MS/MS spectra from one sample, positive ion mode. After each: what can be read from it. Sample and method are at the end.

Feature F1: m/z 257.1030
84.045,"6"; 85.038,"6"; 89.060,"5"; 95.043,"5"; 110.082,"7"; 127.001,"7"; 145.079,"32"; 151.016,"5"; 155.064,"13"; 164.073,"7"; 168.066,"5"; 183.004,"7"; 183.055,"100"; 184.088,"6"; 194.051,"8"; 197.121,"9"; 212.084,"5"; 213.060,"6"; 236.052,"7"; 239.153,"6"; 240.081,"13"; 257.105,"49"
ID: Best ion formula, uncertain: C13H13N4O2+. (p = 0.57). It comes off at 145 s.
Assigned peaks: 84.045 C4H6NO+ | 183.055 C11H7N2O+ (loss of C2H6N2O) | 257.105 C13H13N4O2+ precursor

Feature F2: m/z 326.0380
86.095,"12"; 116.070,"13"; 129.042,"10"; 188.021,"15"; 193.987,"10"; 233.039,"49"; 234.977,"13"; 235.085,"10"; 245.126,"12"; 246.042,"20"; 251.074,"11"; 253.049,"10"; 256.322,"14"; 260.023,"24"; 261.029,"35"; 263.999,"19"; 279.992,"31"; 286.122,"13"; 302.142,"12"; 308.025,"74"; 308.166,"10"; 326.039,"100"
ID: Best ion formula, uncertain: C11H12N5O3S2+. It comes off at 145 s.

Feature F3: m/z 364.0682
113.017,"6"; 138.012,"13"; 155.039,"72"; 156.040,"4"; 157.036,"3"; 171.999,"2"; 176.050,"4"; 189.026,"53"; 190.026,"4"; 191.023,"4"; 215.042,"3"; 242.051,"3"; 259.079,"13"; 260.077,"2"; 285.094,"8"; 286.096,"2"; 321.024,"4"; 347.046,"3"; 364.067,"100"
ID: Tentatively CC1N=C(CCSCc2csc(N=C(N)N)n2)NS(=O)(=O)N1 (C10H17N7O2S3, [M+H]+). Class: Azoles. (p = 0.64). It comes off at 146 s.
Ranked candidates for C10H17N7O2S3 [M+H]+: CC1N=C(CCSCc2csc(N=C(N)N)n2)NS(=O)(=O)N1 0.64 | something else 0.36
Assigned peaks: 113.017 C4H5N2S+ | 138.012 C5H4N3S+ | 155.039 C5H7N4S+ | 189.026 C5H9N4S2+ | 259.079 C8H15N6S2+ | 285.094 C10H17N6S2+ (loss of HNO2S) | 364.067 C10H18N7O2S3+ precursor

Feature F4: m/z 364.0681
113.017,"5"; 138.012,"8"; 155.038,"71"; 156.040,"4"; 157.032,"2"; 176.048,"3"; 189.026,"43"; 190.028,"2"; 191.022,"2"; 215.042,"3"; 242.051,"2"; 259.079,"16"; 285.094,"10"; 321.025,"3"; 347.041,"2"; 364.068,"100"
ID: Tentatively CC1N=C(CCSCc2csc(N=C(N)N)n2)NS(=O)(=O)N1 (C10H17N7O2S3, [M+H]+). Class: Azoles. (p = 0.64). It comes off at 147 s.
Ranked candidates for C10H17N7O2S3 [M+H]+: CC1N=C(CCSCc2csc(N=C(N)N)n2)NS(=O)(=O)N1 0.64 | something else 0.36
Assigned peaks: 113.017 C4H5N2S+ | 138.012 C5H4N3S+ | 155.038 C5H7N4S+ | 176.048 C5H10N3O2S+ | 189.026 C5H9N4S2+ | 215.042 C7H11N4S2+ | 259.079 C8H15N6S2+ | 285.094 C10H17N6S2+ (loss of HNO2S) | 364.068 C10H18N7O2S3+ precursor

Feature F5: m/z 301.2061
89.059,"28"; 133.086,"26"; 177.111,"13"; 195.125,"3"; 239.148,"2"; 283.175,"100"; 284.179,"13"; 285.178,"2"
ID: Low-mass fragments fit 89.059 C4H9O2+. Formula: undetermined. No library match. It comes off at 147 s.

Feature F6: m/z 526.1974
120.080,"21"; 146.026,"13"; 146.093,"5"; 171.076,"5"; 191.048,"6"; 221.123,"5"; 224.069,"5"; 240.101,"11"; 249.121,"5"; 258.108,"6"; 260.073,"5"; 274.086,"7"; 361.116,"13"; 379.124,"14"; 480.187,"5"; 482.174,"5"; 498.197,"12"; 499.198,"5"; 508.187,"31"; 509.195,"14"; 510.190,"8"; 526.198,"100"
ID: Mass differences fit H2O to 508.187. Low-mass fragments fit 171.076 C7H11N2O3+, 120.080 C8H10N+. Formula: undetermined. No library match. It comes off at 150 s.

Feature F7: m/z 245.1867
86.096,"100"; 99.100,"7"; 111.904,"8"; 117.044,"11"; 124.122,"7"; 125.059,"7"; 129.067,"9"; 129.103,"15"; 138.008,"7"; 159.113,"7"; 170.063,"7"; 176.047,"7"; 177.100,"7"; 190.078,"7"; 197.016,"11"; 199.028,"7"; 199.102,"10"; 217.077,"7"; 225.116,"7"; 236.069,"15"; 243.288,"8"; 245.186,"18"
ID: Likely formula C12H24N2O3 ([M+H]+, ion C12H25N2O3+). Class: Carboxylic acids and derivatives. (p = 0.85). It comes off at 153 s.
Ranked candidates for C12H24N2O3 [M+H]+: Leucylleucine, CC(C)CC(N)C(=O)NC(CC(C)C)C(=O)O 0.07 | H-Leu-Ile-OH, CCC(C)C(NC(=O)C(N)CC(C)C)C(=O)O 0.06 | something else 0.87
Assigned peaks: 86.096 C5H12N+ | 125.059 C7H9O2+ | 159.113 C7H15N2O2+ (loss of C5H10O) | 245.186 C12H25N2O3+ precursor

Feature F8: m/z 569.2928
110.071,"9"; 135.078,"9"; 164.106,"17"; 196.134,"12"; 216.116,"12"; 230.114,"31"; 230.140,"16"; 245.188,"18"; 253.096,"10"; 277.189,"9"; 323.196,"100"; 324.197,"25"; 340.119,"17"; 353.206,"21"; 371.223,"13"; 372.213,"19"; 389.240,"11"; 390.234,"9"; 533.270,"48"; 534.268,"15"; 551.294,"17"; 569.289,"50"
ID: Mass differences fit 2 H2O to 533.270, C12H20O10 to 245.188. Low-mass fragments fit 110.071 C5H8N3+. Formula: undetermined. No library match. It comes off at 154 s.

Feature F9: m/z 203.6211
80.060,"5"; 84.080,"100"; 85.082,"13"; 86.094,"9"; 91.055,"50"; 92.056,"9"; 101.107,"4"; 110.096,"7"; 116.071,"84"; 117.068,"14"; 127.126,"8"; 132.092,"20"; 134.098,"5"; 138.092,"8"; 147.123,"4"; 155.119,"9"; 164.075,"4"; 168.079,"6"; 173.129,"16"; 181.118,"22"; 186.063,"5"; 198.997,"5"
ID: Formula: undetermined. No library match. It comes off at 154 s.

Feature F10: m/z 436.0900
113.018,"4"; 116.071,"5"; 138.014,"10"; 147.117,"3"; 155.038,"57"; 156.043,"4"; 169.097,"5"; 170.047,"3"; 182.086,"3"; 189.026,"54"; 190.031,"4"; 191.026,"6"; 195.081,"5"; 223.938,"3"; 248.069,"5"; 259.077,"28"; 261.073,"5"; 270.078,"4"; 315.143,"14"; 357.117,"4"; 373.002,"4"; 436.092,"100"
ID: Low-mass fragments fit 169.097 C8H13N2O2+, 147.117 C11H15+, 116.071 C5H10NO2+. Formula: undetermined. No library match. It comes off at 154 s.

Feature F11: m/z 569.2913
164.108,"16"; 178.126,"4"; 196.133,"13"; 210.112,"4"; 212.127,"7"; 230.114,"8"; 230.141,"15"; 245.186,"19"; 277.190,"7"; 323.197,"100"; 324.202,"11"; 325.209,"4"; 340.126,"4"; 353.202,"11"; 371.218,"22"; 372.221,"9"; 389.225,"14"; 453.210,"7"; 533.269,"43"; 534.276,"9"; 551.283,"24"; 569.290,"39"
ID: Mass differences fit 2 H2O to 533.269, C12H20O10 to 245.186. Formula: undetermined. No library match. It comes off at 155 s.

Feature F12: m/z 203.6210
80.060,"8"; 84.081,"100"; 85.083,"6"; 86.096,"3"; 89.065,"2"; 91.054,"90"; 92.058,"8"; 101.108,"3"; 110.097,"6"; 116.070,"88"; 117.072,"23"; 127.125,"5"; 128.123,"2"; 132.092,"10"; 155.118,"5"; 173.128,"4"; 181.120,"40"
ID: Formula: undetermined. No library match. It comes off at 156 s.

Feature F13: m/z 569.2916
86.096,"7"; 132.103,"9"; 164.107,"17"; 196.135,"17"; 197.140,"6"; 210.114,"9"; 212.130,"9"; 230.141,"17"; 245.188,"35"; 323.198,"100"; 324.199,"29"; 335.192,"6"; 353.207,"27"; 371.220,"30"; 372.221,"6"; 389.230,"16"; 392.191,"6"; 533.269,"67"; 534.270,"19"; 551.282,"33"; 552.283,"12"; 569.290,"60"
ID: Mass differences fit H2O to 551.282, 2 H2O to 533.269. Low-mass fragments fit 164.107 C10H14NO+, 86.096 C5H12N+. Formula: undetermined. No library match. It comes off at 156 s.

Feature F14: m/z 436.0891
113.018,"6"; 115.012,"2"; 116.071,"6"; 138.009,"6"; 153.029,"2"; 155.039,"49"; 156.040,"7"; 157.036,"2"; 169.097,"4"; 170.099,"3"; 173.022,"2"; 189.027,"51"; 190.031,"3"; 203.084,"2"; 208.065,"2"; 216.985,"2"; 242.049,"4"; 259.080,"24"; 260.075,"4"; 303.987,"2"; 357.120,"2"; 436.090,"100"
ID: Low-mass fragments fit 169.097 C8H13N2O2+, 116.071 C5H10NO2+. Formula: undetermined. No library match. It comes off at 156 s.

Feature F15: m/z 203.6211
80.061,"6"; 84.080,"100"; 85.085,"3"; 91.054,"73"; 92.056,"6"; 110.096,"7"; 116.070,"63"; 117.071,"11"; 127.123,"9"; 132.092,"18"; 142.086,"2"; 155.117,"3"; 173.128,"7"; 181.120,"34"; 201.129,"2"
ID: Formula: undetermined. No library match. It comes off at 157 s.

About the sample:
Source: Homo sapiens
Acquired on: maXis
Study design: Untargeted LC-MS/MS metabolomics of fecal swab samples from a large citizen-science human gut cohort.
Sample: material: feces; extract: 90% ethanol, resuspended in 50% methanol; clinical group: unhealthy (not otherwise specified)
Data set: AmericanGut3K dataset
